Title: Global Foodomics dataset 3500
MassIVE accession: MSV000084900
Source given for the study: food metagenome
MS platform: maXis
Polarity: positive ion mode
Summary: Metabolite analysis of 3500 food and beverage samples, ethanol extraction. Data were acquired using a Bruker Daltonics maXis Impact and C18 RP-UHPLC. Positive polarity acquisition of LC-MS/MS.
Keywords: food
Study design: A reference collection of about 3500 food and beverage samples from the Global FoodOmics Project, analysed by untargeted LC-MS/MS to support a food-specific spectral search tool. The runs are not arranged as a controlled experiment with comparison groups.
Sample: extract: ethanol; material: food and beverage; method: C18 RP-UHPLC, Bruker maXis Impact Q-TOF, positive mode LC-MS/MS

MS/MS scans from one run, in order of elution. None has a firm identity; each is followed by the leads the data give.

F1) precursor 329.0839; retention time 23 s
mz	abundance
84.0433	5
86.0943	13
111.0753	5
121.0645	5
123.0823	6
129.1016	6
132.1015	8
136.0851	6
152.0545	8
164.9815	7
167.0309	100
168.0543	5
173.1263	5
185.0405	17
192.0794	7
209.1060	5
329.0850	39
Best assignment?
Ion formula probably C12H18NaO9+. Another ion of the same compound would help confirm this. Confidence 0.79.
Peak formulas, by exact mass: m/z 121.0645 C8H9O+ | m/z 167.0309 C6H8NaO4+ (loss of C6H10O5) | m/z 185.0405 C6H10NaO5+ (loss of C6H8O4) | m/z 329.0850 C12H18NaO9+ precursor

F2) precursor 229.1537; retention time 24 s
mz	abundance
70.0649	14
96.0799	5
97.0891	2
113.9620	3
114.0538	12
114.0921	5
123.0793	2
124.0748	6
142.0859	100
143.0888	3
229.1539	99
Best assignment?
Tentatively Tmap, CC(C(=O)N1CCCC1C(=O)[O-])[N+](C)(C)C (C11H21N2O3, [M]+). Confidence 0.68.
Chance of each structure: Tmap, CC(C(=O)N1CCCC1C(=O)[O-])[N+](C)(C)C as [M]+ (0.68) | C[N+](C)(C)CCC(=O)N1CCCC1C(=O)O as [M]+ (in silico) (0.03) | none of these (0.29)
Peak formulas, by exact mass: m/z 70.0649 C4H8N+ (loss of C7H13NO3) | m/z 96.0799 C6H10N+ (loss of C5H11NO3) | m/z 114.0538 C5H8NO2+ (loss of C6H13NO) | m/z 124.0748 C7H10NO+ (loss of C4H11NO2) | m/z 142.0859 C7H12NO2+ (loss of C4H9NO) | m/z 229.1539 C11H21N2O3+ precursor

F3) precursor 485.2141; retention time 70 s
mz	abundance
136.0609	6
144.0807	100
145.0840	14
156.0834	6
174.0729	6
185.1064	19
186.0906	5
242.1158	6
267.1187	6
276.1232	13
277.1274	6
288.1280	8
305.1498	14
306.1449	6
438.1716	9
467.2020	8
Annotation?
Mass differences fit C6H12O6 to 305.1498. Low-mass fragments fit 144.0807 C10H10N+. Formula: undetermined. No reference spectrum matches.
